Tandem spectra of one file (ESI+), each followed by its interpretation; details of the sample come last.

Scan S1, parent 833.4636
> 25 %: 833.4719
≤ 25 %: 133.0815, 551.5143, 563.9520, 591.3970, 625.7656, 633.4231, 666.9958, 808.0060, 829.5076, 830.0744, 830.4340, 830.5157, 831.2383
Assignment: Best ion formula, uncertain: C36H74NaO19+. Another ion of the same compound would help confirm this. tR 196 s.

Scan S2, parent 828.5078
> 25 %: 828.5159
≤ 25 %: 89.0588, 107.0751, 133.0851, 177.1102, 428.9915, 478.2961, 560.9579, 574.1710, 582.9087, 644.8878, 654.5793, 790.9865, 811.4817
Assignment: Best ion formula, uncertain: C36H78NO19+. A better scan would help confirm this. tR 196 s.

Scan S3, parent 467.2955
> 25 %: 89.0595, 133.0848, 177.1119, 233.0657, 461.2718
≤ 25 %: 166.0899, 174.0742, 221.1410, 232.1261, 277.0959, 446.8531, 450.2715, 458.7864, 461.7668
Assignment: Neutral losses: NH3 to 450.2715. Small ions: 89.0595 C4H9O2+. Possible markers: 89.0595 (polyethylene glycol unit). No confident formula. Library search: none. tR 202 s.

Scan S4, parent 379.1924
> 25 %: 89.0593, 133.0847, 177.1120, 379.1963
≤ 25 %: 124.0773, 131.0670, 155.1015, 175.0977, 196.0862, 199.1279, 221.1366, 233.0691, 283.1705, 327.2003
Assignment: Neutral losses: C6H12O6 to 199.1279. Small ions: 89.0593 C4H9O2+. Possible markers: 89.0593 (polyethylene glycol unit). No confident formula. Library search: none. tR 212 s.

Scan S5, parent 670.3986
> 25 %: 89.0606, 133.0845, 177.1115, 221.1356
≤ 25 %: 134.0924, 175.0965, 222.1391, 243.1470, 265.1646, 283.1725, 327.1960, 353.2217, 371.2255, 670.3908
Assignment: Best ion formula, uncertain: C31H60NO14+. A better scan would help confirm this. (p = 0.72). tR 223 s.
Assigned peaks: 371.2255 C16H35O9+ | 327.1960 C21H27O3+ | 265.1646 C12H25O6+ | 177.1115 C8H17O4+ | 175.0965 C8H15O4+ | 133.0845 C6H13O3+ | 89.0606 C4H9O2+

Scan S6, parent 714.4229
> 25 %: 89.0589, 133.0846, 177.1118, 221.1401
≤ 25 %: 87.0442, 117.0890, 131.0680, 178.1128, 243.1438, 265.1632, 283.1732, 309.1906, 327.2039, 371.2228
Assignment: Small ions: 89.0589 C4H9O2+, 87.0442 C4H7O2+. Possible markers: 89.0589 (polyethylene glycol unit). No confident formula. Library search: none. tR 226 s.

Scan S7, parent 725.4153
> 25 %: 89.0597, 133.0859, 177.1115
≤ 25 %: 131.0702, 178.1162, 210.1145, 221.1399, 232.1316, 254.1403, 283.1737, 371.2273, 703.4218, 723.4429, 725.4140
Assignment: Small ions: 89.0597 C4H9O2+. Possible markers: 89.0597 (polyethylene glycol unit). No confident formula. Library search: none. tR 226 s.

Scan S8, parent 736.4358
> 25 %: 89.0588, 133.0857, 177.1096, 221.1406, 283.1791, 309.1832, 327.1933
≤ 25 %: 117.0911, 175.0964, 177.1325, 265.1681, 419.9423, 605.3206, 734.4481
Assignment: Small ions: 89.0588 C4H9O2+. Possible markers: 89.0588 (polyethylene glycol unit). No confident formula. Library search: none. tR 228 s.

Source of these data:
Species: Homo sapiens
Mass spectrometer: maXis
Sample metadata: method: C18 reverse phase, ESI positive, maXis; material: facial skin swab; extract: ethanol-water 1:1; clinical group: healthy
Study: Shiseido skin samples
Tags: skin, beauty products
